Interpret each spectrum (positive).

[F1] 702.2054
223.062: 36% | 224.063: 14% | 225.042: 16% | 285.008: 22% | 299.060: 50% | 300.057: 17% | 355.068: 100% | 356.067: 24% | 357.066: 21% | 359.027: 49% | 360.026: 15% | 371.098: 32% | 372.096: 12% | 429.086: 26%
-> Reads as siloxane background ion. (p = 0.95). Retention 596 s.

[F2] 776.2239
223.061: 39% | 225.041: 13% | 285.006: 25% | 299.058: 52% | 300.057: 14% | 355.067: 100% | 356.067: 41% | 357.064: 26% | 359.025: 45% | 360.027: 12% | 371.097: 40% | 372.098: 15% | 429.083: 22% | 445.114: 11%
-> Reads as siloxane background ion. (p = 0.95). Retention 621 s.

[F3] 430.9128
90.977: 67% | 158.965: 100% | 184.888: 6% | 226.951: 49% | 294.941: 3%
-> Reads as inorganic or metal-containing ion. (p = 0.80). Retention 734 s.

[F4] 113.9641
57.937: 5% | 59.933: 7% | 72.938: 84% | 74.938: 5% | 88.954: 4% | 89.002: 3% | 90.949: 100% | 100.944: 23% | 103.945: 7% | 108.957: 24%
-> Reads as inorganic or metal-containing ion. (p = 0.80). Retention 744 s.

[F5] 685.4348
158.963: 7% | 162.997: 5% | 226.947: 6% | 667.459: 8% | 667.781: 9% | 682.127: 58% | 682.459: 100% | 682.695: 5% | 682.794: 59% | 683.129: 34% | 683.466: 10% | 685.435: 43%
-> Best ion formula, uncertain: C42H63NaO4P+. Another ion of the same compound would help confirm this. Some main peaks are unassigned, so the spectrum may be mixed. Retention 711 s.

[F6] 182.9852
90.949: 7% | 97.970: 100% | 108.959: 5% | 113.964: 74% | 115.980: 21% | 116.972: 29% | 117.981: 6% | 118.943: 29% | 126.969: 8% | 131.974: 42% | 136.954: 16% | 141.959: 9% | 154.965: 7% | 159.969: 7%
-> Reads as inorganic or metal-containing ion. (p = 0.80). Retention 747 s.

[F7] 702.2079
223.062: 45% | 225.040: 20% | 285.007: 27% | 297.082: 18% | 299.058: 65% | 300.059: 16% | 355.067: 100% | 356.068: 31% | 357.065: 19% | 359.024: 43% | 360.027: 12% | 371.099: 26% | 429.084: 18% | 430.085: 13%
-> Reads as siloxane background ion. (p = 0.95). Retention 594 s.

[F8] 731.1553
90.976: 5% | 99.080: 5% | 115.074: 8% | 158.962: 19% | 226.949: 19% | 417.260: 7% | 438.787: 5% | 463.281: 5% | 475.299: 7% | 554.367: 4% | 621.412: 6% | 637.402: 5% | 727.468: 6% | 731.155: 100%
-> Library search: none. No confident formula. Retention 701 s.

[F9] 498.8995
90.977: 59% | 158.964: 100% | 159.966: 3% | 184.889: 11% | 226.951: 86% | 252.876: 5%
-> Probably not a sample metabolite as such: salt cluster ion, C7H3O10F6Na6+. (p = 0.96). Retention 734 s.

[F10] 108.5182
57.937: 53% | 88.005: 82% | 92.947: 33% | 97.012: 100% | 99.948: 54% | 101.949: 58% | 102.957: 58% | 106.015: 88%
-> Reads as inorganic or metal-containing ion. This scan alone may not settle the call. (p = 0.76). Retention 739 s.

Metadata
Sample origin: Rattus norvegicus
Instrument: impact
Preparation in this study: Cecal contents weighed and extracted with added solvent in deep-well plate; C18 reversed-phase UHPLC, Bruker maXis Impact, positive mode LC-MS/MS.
Material: cecal content
Method: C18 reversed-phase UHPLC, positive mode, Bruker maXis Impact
Tags: GNPS, Metabolomics
